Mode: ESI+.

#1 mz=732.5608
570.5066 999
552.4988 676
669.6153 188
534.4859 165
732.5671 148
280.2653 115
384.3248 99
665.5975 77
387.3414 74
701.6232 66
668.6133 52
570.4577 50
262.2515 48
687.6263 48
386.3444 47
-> A weak lead: HexCer 34:1;O4, C40H77NO10, [M+H]+. (p = 0.51). Retention 625 s.
Assigned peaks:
- 262.2515 C18H32N+
- 280.2653 C18H34NO+
- 384.3248 C26H42NO+
- 386.3444 C26H44NO+
- 534.4859 C34H64NO3+
- 552.4988 C34H66NO4+
- 570.5066 C34H68NO5+
- 732.5671 precursor

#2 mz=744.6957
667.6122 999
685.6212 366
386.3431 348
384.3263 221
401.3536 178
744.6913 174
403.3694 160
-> Mass differences fit C3H9N to 685.6212. Formula candidates: C47H90N3O3+ (score 0.49, explains 100%). Retention 627 s.

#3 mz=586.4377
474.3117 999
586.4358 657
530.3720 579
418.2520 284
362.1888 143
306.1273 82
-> C36H61NO3P+; most likely C36H60NO3P as [M+H]+. No structure assigned. Likely class: Benzene and substituted derivatives. (p = 0.82). Retention 627 s.
Assigned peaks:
- 362.1888 C20H29NO3P+
- 418.2520 C24H37NO3P+
- 474.3117 C28H45NO3P+
- 586.4358 precursor
Candidates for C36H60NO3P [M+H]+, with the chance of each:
- CCCCN(CCCC)P(=O)(Oc1ccc(C(C)(C)C)cc1C(C)(C)C)Oc1ccc(C(C)(C)C)cc1C(C)(C)C (in silico), p=0.11
- CC(C)(C)c1cc(C(C)(C)C)c(OP(N)(=O)Oc2c(C(C)(C)C)cc(C(C)(C)C)cc2C(C)(C)C)c(C(C)(C)C)c1 (in silico), p=0.03
- none of these, p=0.86

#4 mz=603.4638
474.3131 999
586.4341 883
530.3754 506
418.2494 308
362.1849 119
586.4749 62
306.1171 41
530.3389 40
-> Best ion formula, uncertain: C36H64N2O3P+. This ion alone may not settle the call. (p = 0.86). Retention 627 s.
Assigned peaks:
- 418.2494 C24H37NO3P+
- 474.3131 C28H45NO3P+
- 530.3754 C32H53NO3P+

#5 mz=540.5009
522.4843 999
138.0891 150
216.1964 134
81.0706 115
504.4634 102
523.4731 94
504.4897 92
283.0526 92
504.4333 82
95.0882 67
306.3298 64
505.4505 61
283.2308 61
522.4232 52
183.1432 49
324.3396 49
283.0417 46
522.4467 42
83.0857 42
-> Best ion formula, uncertain: C33H66NO4+. Retention 626 s.

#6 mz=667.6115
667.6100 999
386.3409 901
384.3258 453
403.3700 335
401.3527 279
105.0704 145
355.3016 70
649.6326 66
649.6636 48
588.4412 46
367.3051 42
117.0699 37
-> C44H79N2O2+; most likely C44H78N2O2 as [M+H]+. No structure assigned. (p = 0.72). Retention 627 s.
Assigned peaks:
- 105.0704 C8H9+
- 117.0699 C9H9+
- 355.3016 C25H39O+
- 384.3258 C26H42NO+
- 386.3409 C26H44NO+
- 401.3527 C26H45N2O+
- 403.3700 C26H47N2O+
- 667.6100 precursor
Candidates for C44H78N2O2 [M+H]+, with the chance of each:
- CCCCCCCCC=CCCCCCCCC(=O)NCc1cccc(CNC(=O)CCCCCCCCCCCCCCCCC)c1 (in silico), p=0.11
- CCCCCCCCC=CCCCCCCCC(=O)NCc1ccc(CNC(=O)CCCCCCCCCCCCCCCCC)cc1 (in silico), p=0.06
- none of these, p=0.83

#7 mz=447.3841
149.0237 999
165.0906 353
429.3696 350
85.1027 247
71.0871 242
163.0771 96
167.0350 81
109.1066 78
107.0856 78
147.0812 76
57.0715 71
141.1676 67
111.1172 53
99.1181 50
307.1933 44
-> Ion formula C29H51O3+; adduct and structure open. A better scan would help confirm this. Retention 624 s.

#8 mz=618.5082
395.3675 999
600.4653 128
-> Formula candidates: C38H68NO5+ (score 0.72, explains 70%). If right, neutral C38H64O5, [M+NH4]+. Retention 625 s.

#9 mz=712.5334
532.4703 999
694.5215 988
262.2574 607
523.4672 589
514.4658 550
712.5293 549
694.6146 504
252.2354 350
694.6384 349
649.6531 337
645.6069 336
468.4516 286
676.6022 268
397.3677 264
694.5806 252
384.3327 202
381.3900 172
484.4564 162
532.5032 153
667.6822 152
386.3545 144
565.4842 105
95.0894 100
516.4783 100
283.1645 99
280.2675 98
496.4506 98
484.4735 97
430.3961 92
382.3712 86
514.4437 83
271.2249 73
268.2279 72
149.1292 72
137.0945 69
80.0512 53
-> A weak lead: HexCer 34:3;O3, C40H73NO9, [M+H]+. Retention 624 s.

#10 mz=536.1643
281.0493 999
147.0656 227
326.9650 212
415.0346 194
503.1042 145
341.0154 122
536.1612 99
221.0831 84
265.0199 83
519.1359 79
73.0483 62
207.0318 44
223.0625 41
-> Reads as siloxane background ion. (p = 0.95). Retention 627 s.

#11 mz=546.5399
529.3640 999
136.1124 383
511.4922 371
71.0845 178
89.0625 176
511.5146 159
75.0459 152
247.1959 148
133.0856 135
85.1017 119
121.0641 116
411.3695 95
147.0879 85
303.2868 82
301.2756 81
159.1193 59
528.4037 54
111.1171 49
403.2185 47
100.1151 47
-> Fragments with one fitting formula: 136.1124 C9H14N+, 85.1017 C6H13+, 71.0845 C5H11+. Retention 622 s.

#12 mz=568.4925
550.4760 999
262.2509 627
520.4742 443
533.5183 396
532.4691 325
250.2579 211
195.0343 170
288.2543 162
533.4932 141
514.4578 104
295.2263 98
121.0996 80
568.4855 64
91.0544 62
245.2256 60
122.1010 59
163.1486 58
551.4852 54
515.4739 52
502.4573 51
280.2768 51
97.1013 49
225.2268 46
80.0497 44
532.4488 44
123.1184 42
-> Best ion formula, uncertain: C34H66NO5+. A better scan would help confirm this. Retention 626 s.

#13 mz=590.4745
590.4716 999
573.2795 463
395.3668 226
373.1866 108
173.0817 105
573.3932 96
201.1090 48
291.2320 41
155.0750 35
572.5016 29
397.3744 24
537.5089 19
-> Ion formula C34H65NNaO5+; adduct and structure open. This ion alone may not settle the call. Retention 625 s.

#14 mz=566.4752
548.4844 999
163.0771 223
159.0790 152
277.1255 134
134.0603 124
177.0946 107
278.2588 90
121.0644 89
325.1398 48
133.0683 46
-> Ion formula C32H65NNaO5+; adduct and structure open. This ion alone may not settle the call. Retention 624 s.

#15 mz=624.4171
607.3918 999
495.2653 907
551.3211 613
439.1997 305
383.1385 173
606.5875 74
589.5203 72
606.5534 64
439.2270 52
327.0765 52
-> Best ion formula, uncertain: C38H59NO4P+. (p = 0.64). Retention 624 s.
Assigned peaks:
- 327.0765 C18H16O4P+
- 383.1385 C22H24O4P+
- 495.2653 C30H40O4P+
- 607.3918 C38H56O4P+
Candidates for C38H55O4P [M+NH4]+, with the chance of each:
- CC(C)(C)c1ccc(OP(=O)(Oc2ccc(C(C)(C)C)cc2C(C)(C)C)Oc2ccc(C(C)(C)C)cc2C(C)(C)C)cc1 (in silico), p=0.15
- none of these, p=0.85

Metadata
Source given for the study: unidentified soil organisms
Instrument: TripleTOF 5600
Method: positive mode, TripleTOF 5600
Material: soil
Dataset: Nitrogen deposition soil samples
Keywords: untargeted soil metabolomics
